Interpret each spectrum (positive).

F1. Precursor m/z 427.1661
mz 91.0195 abund 0.033; mz 110.0955 abund 0.084 (C7H12N+); mz 112.1123 abund 0.335 (C7H14N+); mz 113.1145 abund 0.043; mz 128.1066 abund 0.601 (C7H14NO+); mz 129.1082 abund 0.041; mz 169.0837 abund 0.027; mz 224.0646 abund 0.124 (C15H12S+•); mz 234.0403 abund 0.029; mz 252.0597 abund 0.070; mz 254.0606 abund 0.029 (C9H17ClNO3S+); mz 289.9656 abund 0.041; mz 363.1677 abund 0.358 (C16H28ClN2O5+ loss of CH4OS); mz 364.1719 abund 0.043; mz 365.1661 abund 0.125 (C16H30ClN2O3S+ loss of CH2O3); mz 379.1649 abund 0.081; mz 381.1608 abund 0.051 (C16H30ClN2O4S+ loss of CH2O2); mz 393.0435 abund 0.035; mz 406.9764 abund 0.031; mz 425.1589 abund 0.029; mz 425.1917 abund 0.034; mz 427.1675 abund 1.000 (precursor)
ID: Ion formula probably C17H32ClN2O6S+. A better scan would help confirm this. tR 3.0 min.

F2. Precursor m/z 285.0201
mz 92.0492 abund 0.096 (C6H6N+ from *c1ccc(N)cc1); mz 93.0545 abund 0.021; mz 97.0612 abund 0.023; mz 108.0433 abund 0.241 (C6H6NO+); mz 130.0153 abund 0.029; mz 140.1032 abund 0.023; mz 143.1074 abund 0.020; mz 156.0099 abund 1.000 (C4H4N4OS+•); mz 157.0142 abund 0.068; mz 158.0071 abund 0.051; mz 181.0813 abund 0.024; mz 184.0711 abund 0.021; mz 186.0749 abund 0.021; mz 192.9350 abund 0.021; mz 210.0085 abund 0.022; mz 238.0506 abund 0.030; mz 261.0538 abund 0.025; mz 285.0188 abund 0.365 (precursor)
ID: [M+H]+ of C10H9ClN4O2S, probably Sulfachloropyridazine, Nc1ccc(S(=O)(=O)Nc2ccc(Cl)nn2)cc1. Class: Benzene and substituted derivatives. tR 3.0 min.
Structure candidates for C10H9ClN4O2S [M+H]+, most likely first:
Sulfachloropyridazine, Nc1ccc(S(=O)(=O)Nc2ccc(Cl)nn2)cc1, p=88%
Sulfaclozine, Nc1ccc(S(=O)(=O)Nc2cncc(Cl)n2)cc1, p=4%
something else, p=8%

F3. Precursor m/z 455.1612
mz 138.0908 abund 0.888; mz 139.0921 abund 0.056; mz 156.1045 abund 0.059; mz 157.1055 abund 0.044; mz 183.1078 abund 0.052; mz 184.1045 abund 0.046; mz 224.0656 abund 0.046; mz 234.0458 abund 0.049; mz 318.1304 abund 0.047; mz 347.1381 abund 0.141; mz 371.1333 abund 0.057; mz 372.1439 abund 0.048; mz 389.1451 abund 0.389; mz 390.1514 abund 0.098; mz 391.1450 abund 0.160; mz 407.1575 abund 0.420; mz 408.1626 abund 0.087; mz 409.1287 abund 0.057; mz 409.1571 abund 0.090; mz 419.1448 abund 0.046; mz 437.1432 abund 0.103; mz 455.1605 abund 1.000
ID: Precursor loses CH2O2 to 409.1571, CH4S to 407.1575, CH2O2 + H2O to 391.1450. tR 3.0 min.

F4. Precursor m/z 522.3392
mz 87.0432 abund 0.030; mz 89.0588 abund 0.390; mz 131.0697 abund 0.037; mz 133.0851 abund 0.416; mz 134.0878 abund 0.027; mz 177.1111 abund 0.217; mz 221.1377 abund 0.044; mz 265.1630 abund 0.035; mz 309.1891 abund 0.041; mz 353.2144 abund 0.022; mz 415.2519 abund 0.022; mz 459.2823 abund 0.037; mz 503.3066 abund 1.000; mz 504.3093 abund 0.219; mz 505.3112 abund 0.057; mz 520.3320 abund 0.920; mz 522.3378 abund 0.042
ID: Tentatively undecaethylene glycol, OCCOCCOCCOCCOCCOCCOCCOCCOCCOCCOCCO (C22H46O12, [M+NH4]+). The selected precursor is its M+2 isotope peak. tR 3.0 min.

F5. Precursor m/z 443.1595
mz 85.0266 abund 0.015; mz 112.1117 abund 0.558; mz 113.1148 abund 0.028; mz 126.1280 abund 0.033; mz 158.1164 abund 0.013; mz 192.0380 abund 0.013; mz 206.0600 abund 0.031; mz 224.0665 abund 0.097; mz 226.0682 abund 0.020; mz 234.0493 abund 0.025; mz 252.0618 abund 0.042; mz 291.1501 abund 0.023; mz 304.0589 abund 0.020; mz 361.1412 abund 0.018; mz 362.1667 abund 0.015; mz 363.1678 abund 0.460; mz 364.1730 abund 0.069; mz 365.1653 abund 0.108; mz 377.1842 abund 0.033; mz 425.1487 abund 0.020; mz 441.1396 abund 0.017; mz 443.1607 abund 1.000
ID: Formula candidates: C18H27N4O7S+ (score 0.15, explains 87%). Fragments with one fitting formula: 126.1280 C8H16N+, 112.1117 C7H14N+. tR 3.1 min.

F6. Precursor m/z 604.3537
mz 83.0472 abund 0.038; mz 87.0429 abund 0.129 (C4H7O2+); mz 89.0591 abund 0.295 (C4H9O2+); mz 99.0425 abund 0.087; mz 117.0544 abund 0.045 (C5H9O3+); mz 125.0582 abund 0.061; mz 126.1264 abund 0.090; mz 129.0522 abund 0.091; mz 131.0671 abund 0.058; mz 133.0853 abund 0.278 (C6H13O3+); mz 155.0702 abund 0.051 (C8H11O3+); mz 156.0765 abund 0.052; mz 177.1120 abund 0.081; mz 183.1194 abund 0.047; mz 305.1578 abund 0.107 (C14H25O7+); mz 377.1778 abund 0.070; mz 393.2168 abund 0.048; mz 481.2646 abund 0.051; mz 587.3275 abund 1.000 (C26H51O14+ loss of NH3); mz 588.3296 abund 0.312; mz 589.3384 abund 0.100; mz 604.3510 abund 0.954 (precursor)
ID: Ion C26H54NO14+, likely [M+NH4]+ of C26H50O14; structure open. tR 3.0 min.
Structure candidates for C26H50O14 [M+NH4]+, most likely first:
OCCOCCOCCOCCOCCOC1COC2C(OCCOCCOCCOCCOCCO)COC12 (in silico), p=10%
O=C(CCCCC(=O)OCCOCCOCCOCCOCCO)OCCOCCOCCOCCOCCO (in silico), p=4%
something else, p=86%

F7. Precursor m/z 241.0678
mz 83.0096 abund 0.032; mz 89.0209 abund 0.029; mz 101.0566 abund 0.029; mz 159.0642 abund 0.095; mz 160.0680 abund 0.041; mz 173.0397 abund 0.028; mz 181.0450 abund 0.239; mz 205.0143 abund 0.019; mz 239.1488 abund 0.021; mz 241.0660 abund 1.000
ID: The ion is C9H14NaO6+. A better scan would help confirm this. tR 3.1 min.

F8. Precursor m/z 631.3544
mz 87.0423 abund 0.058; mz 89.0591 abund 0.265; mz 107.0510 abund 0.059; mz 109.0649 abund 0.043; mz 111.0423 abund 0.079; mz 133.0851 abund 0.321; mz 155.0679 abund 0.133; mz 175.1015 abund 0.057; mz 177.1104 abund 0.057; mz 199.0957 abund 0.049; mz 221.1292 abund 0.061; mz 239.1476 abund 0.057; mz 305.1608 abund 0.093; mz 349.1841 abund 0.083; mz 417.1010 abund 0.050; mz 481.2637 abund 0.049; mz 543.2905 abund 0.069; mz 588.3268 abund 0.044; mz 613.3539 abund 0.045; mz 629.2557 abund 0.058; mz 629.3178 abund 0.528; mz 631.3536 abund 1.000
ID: Ion formula probably C28H55O15+. tR 3.1 min.

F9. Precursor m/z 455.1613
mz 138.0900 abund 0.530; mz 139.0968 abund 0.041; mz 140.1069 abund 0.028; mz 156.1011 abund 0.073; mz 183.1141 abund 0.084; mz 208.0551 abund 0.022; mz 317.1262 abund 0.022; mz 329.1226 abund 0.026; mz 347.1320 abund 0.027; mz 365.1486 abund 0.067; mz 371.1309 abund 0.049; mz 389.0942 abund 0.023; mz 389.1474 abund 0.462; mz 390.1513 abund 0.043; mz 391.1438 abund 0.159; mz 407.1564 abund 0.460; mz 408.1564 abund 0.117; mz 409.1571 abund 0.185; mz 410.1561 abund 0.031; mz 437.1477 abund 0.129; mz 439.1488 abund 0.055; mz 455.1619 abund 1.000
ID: Formula candidates: C17H32N2O8PS+ (score 0.17, explains 90%); C22H28N2NaO5S+ (score 0.14, explains 88%). Precursor loses CH2O2 to 409.1571, CH4S to 407.1564, CH2O2 + H2O to 391.1438. Fragments with one fitting formula: 139.0968 C6H11N4+. tR 3.0 min.

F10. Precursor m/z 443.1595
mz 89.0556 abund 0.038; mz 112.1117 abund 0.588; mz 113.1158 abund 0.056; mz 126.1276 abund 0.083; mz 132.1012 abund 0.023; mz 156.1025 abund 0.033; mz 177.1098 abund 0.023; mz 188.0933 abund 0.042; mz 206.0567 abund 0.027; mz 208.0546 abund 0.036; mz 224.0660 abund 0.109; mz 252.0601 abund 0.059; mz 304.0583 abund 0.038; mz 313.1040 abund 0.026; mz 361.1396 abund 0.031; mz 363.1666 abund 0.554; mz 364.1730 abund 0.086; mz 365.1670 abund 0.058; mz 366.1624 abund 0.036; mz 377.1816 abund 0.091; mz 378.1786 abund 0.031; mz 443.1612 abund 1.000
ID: Fragments with one fitting formula: 156.1025 C8H14NO2+, 126.1276 C8H16N+, 112.1117 C7H14N+. tR 3.1 min.

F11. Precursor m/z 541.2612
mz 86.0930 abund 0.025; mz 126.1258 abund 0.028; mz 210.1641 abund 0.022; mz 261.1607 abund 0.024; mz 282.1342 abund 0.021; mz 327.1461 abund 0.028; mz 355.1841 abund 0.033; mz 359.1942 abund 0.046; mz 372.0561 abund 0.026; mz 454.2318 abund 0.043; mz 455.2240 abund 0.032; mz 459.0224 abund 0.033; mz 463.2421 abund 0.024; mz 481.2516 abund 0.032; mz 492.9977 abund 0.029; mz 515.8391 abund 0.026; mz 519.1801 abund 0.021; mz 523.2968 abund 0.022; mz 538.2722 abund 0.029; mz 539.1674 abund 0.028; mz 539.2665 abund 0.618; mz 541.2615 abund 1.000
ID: Ion formula probably C22H46KO12+. A better scan would help confirm this. tR 3.0 min.

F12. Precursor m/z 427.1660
mz 97.0271 abund 0.035; mz 110.0927 abund 0.052; mz 112.1110 abund 0.042 (C7H14N+); mz 126.0891 abund 0.073; mz 128.1064 abund 0.673 (C7H14NO+); mz 184.0552 abund 0.033 (C6H15ClNOS+); mz 224.0702 abund 0.040; mz 224.1502 abund 0.031 (C9H22NO5+); mz 226.0693 abund 0.039; mz 228.0668 abund 0.040; mz 230.0951 abund 0.050; mz 234.0428 abund 0.055 (C8H12NO5S+); mz 241.1455 abund 0.035 (C13H22ClN2+); mz 243.1563 abund 0.034; mz 252.0592 abund 0.050; mz 321.1531 abund 0.031; mz 361.1460 abund 0.072; mz 363.1659 abund 0.141 (C16H28ClN2O5+ loss of CH4OS); mz 379.1600 abund 0.089 (C16H28ClN2O6+ loss of CH4S); mz 388.2109 abund 0.041; mz 425.1464 abund 0.043; mz 427.1672 abund 1.000 (precursor)
ID: Ion formula probably C17H32ClN2O6S+. A better scan would help confirm this. tR 3.0 min.

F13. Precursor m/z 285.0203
mz 92.0490 abund 0.124 (C6H6N+ from *c1ccc(N)cc1); mz 108.0440 abund 0.267 (C6H6NO+); mz 110.0546 abund 0.033; mz 120.0528 abund 0.024; mz 130.0154 abund 0.125 (C4H5ClN3+ from *Nc1ccc(Cl)nn1); mz 156.0103 abund 1.000 (C6H6NO2S+ from *S(=O)(=O)c1ccc(N)cc1); mz 157.0091 abund 0.074; mz 166.0673 abund 0.020; mz 232.1402 abund 0.021; mz 285.0198 abund 0.616 (precursor)
ID: [M+H]+ of C10H9ClN4O2S, probably Sulfachloropyridazine, Nc1ccc(S(=O)(=O)Nc2ccc(Cl)nn2)cc1. Class: Benzene and substituted derivatives. tR 3.0 min.
Structure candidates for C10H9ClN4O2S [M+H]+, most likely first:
Sulfachloropyridazine, Nc1ccc(S(=O)(=O)Nc2ccc(Cl)nn2)cc1, p=90%
Sulfaclozine, Nc1ccc(S(=O)(=O)Nc2cncc(Cl)n2)cc1, p=4%
something else, p=6%

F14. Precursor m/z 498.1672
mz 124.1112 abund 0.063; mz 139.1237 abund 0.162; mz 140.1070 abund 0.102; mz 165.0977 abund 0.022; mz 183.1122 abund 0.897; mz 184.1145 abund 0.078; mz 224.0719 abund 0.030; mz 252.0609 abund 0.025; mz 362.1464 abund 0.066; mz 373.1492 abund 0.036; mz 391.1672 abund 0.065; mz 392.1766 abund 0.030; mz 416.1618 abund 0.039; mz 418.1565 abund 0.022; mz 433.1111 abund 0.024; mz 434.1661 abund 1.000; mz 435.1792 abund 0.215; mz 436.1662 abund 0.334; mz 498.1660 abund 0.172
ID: Fragments with one fitting formula: 140.1070 C8H14NO+, 124.1112 C8H14N+. tR 3.1 min.

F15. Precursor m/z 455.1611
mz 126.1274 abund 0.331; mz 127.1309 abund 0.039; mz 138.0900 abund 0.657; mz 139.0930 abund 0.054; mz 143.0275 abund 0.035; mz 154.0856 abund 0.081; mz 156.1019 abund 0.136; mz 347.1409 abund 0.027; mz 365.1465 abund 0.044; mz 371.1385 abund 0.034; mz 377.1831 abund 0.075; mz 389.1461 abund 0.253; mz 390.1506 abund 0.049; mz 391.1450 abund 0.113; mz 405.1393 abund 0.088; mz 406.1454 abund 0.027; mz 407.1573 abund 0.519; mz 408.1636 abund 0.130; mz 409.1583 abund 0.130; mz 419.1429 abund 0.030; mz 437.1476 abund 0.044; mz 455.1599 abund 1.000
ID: Precursor loses CH4S to 407.1573, CH2O2 + H2O to 391.1450. Fragments with one fitting formula: 156.1019 C8H14NO2+, 126.1274 C8H16N+. tR 3.1 min.

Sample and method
Organism or sample type: Homo sapiens
Acquired on: maXis
Study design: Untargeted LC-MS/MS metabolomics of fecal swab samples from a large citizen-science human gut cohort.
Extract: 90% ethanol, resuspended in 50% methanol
Material: feces
Title: AmericanGut3K dataset
Keywords: Fecal
